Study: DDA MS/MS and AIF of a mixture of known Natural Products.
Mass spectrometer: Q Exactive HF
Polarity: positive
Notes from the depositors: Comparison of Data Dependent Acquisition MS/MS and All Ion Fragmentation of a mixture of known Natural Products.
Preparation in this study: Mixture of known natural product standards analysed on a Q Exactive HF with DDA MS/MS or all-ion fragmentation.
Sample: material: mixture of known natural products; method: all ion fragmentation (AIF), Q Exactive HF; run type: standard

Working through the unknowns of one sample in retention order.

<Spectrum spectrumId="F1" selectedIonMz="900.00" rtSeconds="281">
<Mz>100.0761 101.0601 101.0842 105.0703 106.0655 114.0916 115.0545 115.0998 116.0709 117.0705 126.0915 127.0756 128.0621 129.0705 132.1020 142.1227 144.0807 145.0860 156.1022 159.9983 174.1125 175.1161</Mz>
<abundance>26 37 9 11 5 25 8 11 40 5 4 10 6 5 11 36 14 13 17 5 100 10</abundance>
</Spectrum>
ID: Low-mass fragments fit 174.1125 C8H16NO3+, 156.1022 C8H14NO2+, 145.0860 C7H13O3+, 144.0807 C10H10N+, 142.1227 C8H16NO+, 132.1020 C6H14NO2+, 129.0705 C10H9+, 127.0756 C7H11O2+, 116.0709 C5H10NO2+, 115.0545 C9H7+, 114.0916 C6H12NO+, 105.0703 C8H9+, 101.0601 C5H9O2+, 100.0761 C5H10NO+. No confident formula. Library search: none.

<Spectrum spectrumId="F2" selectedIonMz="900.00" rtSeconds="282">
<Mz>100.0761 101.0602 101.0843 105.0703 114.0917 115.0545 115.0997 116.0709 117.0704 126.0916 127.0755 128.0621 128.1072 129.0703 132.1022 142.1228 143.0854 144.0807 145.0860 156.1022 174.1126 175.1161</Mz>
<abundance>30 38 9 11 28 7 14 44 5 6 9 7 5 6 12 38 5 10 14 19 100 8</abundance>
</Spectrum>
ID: Low-mass fragments fit 174.1126 C8H16NO3+, 156.1022 C8H14NO2+, 145.0860 C7H13O3+, 144.0807 C10H10N+, 143.0854 C11H11+, 142.1228 C8H16NO+, 132.1022 C6H14NO2+, 129.0703 C10H9+, 127.0755 C7H11O2+, 126.0916 C7H12NO+, 117.0704 C9H9+, 116.0709 C5H10NO2+, 115.0545 C9H7+, 114.0917 C6H12NO+, 105.0703 C8H9+, 101.0602 C5H9O2+, 100.0761 C5H10NO+. No confident formula. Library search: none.

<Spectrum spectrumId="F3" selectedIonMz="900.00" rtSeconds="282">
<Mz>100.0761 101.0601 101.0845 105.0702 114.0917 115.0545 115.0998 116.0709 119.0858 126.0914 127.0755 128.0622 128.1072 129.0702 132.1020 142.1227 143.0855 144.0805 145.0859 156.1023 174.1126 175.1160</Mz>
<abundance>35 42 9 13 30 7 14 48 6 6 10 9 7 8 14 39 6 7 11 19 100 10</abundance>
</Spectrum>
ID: Low-mass fragments fit 174.1126 C8H16NO3+, 156.1023 C8H14NO2+, 145.0859 C7H13O3+, 144.0805 C10H10N+, 143.0855 C11H11+, 142.1227 C8H16NO+, 132.1020 C6H14NO2+, 129.0702 C10H9+, 128.1072 C7H14NO+, 127.0755 C7H11O2+, 126.0914 C7H12NO+, 119.0858 C9H11+, 116.0709 C5H10NO2+, 115.0545 C9H7+, 114.0917 C6H12NO+, 105.0702 C8H9+, 101.0601 C5H9O2+, 100.0761 C5H10NO+. No confident formula. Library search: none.

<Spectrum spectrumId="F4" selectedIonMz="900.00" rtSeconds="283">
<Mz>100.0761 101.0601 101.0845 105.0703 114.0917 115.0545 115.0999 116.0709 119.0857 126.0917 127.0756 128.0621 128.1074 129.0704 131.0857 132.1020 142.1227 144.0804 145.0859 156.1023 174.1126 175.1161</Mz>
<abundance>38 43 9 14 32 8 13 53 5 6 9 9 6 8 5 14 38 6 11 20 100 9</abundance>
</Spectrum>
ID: Low-mass fragments fit 174.1126 C8H16NO3+, 156.1023 C8H14NO2+, 145.0859 C7H13O3+, 142.1227 C8H16NO+, 132.1020 C6H14NO2+, 131.0857 C10H11+, 129.0704 C10H9+, 128.1074 C7H14NO+, 127.0756 C7H11O2+, 126.0917 C7H12NO+, 119.0857 C9H11+, 116.0709 C5H10NO2+, 115.0545 C9H7+, 114.0917 C6H12NO+, 105.0703 C8H9+, 101.0601 C5H9O2+, 100.0761 C5H10NO+. No confident formula. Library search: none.

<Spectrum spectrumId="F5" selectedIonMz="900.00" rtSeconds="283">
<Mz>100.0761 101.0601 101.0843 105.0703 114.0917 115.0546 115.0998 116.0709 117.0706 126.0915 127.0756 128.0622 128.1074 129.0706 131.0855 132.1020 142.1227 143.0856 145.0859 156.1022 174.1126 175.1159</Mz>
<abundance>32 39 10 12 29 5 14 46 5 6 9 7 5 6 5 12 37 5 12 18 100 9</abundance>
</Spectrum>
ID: Low-mass fragments fit 174.1126 C8H16NO3+, 156.1022 C8H14NO2+, 145.0859 C7H13O3+, 143.0856 C11H11+, 142.1227 C8H16NO+, 132.1020 C6H14NO2+, 131.0855 C10H11+, 128.1074 C7H14NO+, 127.0756 C7H11O2+, 126.0915 C7H12NO+, 116.0709 C5H10NO2+, 115.0546 C9H7+, 114.0917 C6H12NO+, 105.0703 C8H9+, 101.0601 C5H9O2+, 100.0761 C5H10NO+. No confident formula. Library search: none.

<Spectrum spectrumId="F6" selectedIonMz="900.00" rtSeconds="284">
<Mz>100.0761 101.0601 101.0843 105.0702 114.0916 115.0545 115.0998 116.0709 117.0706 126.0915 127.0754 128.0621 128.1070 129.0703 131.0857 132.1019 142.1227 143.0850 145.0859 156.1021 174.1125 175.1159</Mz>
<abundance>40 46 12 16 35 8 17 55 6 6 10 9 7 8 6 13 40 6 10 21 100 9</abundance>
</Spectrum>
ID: Low-mass fragments fit 174.1125 C8H16NO3+, 156.1021 C8H14NO2+, 145.0859 C7H13O3+, 142.1227 C8H16NO+, 132.1019 C6H14NO2+, 131.0857 C10H11+, 129.0703 C10H9+, 128.1070 C7H14NO+, 127.0754 C7H11O2+, 126.0915 C7H12NO+, 116.0709 C5H10NO2+, 115.0545 C9H7+, 114.0916 C6H12NO+, 105.0702 C8H9+, 101.0601 C5H9O2+, 100.0761 C5H10NO+. No confident formula. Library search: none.

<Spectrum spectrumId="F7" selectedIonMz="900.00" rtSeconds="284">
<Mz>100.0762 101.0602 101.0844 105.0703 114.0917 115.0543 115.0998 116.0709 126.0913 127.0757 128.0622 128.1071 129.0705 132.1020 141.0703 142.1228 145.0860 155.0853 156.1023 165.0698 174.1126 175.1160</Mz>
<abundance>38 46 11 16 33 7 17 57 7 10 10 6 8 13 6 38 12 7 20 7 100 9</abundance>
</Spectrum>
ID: Low-mass fragments fit 174.1126 C8H16NO3+, 156.1023 C8H14NO2+, 155.0853 C12H11+, 145.0860 C7H13O3+, 142.1228 C8H16NO+, 141.0703 C11H9+, 132.1020 C6H14NO2+, 129.0705 C10H9+, 128.1071 C7H14NO+, 127.0757 C7H11O2+, 126.0913 C7H12NO+, 116.0709 C5H10NO2+, 115.0543 C9H7+, 114.0917 C6H12NO+, 105.0703 C8H9+, 101.0602 C5H9O2+, 100.0762 C5H10NO+. No confident formula. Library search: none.

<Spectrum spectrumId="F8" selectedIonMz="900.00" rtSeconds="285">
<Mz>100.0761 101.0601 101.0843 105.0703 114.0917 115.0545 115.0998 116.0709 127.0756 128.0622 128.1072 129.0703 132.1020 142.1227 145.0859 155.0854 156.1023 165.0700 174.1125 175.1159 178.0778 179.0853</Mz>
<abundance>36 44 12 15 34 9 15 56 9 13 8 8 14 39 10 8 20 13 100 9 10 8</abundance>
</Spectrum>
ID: Low-mass fragments fit 174.1125 C8H16NO3+, 156.1023 C8H14NO2+, 155.0854 C12H11+, 145.0859 C7H13O3+, 142.1227 C8H16NO+, 132.1020 C6H14NO2+, 129.0703 C10H9+, 128.1072 C7H14NO+, 127.0756 C7H11O2+, 116.0709 C5H10NO2+, 115.0545 C9H7+, 114.0917 C6H12NO+, 105.0703 C8H9+, 101.0601 C5H9O2+, 100.0761 C5H10NO+. No confident formula. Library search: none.

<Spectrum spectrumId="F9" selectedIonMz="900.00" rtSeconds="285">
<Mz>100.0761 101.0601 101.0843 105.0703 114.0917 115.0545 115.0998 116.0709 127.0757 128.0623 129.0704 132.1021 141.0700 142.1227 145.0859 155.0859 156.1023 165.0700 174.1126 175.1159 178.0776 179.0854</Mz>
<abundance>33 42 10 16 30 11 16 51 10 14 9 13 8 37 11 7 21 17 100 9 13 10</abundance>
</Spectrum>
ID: Low-mass fragments fit 174.1126 C8H16NO3+, 156.1023 C8H14NO2+, 155.0859 C12H11+, 145.0859 C7H13O3+, 142.1227 C8H16NO+, 141.0700 C11H9+, 132.1021 C6H14NO2+, 129.0704 C10H9+, 127.0757 C7H11O2+, 116.0709 C5H10NO2+, 115.0545 C9H7+, 114.0917 C6H12NO+, 105.0703 C8H9+, 101.0601 C5H9O2+, 100.0761 C5H10NO+. No confident formula. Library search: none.

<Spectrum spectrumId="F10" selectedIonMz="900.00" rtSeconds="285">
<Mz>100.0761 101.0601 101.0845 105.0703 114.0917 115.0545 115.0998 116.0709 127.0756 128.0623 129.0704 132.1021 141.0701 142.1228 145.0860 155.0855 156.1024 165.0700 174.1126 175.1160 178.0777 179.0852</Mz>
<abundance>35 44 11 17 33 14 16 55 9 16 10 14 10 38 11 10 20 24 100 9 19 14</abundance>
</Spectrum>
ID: Low-mass fragments fit 174.1126 C8H16NO3+, 156.1024 C8H14NO2+, 155.0855 C12H11+, 145.0860 C7H13O3+, 142.1228 C8H16NO+, 141.0701 C11H9+, 132.1021 C6H14NO2+, 129.0704 C10H9+, 127.0756 C7H11O2+, 116.0709 C5H10NO2+, 115.0545 C9H7+, 114.0917 C6H12NO+, 105.0703 C8H9+, 101.0601 C5H9O2+, 100.0761 C5H10NO+. No confident formula. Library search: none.

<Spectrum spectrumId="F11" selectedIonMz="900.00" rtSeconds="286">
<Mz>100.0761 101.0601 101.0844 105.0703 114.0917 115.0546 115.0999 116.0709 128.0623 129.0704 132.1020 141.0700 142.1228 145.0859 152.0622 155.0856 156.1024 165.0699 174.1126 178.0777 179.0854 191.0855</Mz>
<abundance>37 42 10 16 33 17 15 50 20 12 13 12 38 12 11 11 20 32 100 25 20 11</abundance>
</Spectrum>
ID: Low-mass fragments fit 174.1126 C8H16NO3+, 156.1024 C8H14NO2+, 155.0856 C12H11+, 145.0859 C7H13O3+, 142.1228 C8H16NO+, 141.0700 C11H9+, 132.1020 C6H14NO2+, 129.0704 C10H9+, 116.0709 C5H10NO2+, 115.0546 C9H7+, 114.0917 C6H12NO+, 105.0703 C8H9+, 101.0601 C5H9O2+, 100.0761 C5H10NO+. No confident formula. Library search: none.

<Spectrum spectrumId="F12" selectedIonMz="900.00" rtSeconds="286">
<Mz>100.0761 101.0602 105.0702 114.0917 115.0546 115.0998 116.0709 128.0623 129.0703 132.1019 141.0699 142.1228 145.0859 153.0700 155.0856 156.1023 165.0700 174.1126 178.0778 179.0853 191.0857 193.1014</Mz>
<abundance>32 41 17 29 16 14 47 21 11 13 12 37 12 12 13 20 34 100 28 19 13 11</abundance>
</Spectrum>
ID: Low-mass fragments fit 174.1126 C8H16NO3+, 156.1023 C8H14NO2+, 155.0856 C12H11+, 145.0859 C7H13O3+, 142.1228 C8H16NO+, 141.0699 C11H9+, 132.1019 C6H14NO2+, 129.0703 C10H9+, 116.0709 C5H10NO2+, 115.0546 C9H7+, 114.0917 C6H12NO+, 105.0702 C8H9+, 101.0602 C5H9O2+, 100.0761 C5H10NO+. No confident formula. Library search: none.

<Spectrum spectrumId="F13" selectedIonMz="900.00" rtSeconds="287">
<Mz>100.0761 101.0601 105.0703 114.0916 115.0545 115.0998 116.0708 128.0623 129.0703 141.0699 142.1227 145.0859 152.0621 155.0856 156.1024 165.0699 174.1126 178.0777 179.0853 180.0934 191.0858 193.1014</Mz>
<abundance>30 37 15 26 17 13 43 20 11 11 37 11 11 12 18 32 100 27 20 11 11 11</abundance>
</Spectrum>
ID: Low-mass fragments fit 174.1126 C8H16NO3+, 156.1024 C8H14NO2+, 155.0856 C12H11+, 145.0859 C7H13O3+, 142.1227 C8H16NO+, 141.0699 C11H9+, 129.0703 C10H9+, 116.0708 C5H10NO2+, 115.0545 C9H7+, 114.0916 C6H12NO+, 105.0703 C8H9+, 101.0601 C5H9O2+, 100.0761 C5H10NO+. No confident formula. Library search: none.

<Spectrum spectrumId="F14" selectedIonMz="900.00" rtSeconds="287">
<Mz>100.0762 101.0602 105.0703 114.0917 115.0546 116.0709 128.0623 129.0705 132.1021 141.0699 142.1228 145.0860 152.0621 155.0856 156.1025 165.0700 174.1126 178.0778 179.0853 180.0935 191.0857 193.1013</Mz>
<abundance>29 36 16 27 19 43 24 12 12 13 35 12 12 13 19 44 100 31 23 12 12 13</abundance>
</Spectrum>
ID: Low-mass fragments fit 174.1126 C8H16NO3+, 156.1025 C8H14NO2+, 155.0856 C12H11+, 145.0860 C7H13O3+, 142.1228 C8H16NO+, 141.0699 C11H9+, 132.1021 C6H14NO2+, 116.0709 C5H10NO2+, 115.0546 C9H7+, 114.0917 C6H12NO+, 105.0703 C8H9+, 101.0602 C5H9O2+, 100.0762 C5H10NO+. No confident formula. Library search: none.

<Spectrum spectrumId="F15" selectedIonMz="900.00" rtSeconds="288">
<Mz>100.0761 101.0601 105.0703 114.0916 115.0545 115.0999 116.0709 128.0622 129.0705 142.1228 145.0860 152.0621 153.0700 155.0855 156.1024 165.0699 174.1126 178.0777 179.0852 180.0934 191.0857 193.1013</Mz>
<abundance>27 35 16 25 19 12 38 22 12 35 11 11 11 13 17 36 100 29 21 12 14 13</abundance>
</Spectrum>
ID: Low-mass fragments fit 174.1126 C8H16NO3+, 156.1024 C8H14NO2+, 155.0855 C12H11+, 145.0860 C7H13O3+, 142.1228 C8H16NO+, 129.0705 C10H9+, 116.0709 C5H10NO2+, 115.0545 C9H7+, 114.0916 C6H12NO+, 105.0703 C8H9+, 101.0601 C5H9O2+, 100.0761 C5H10NO+. No confident formula. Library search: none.
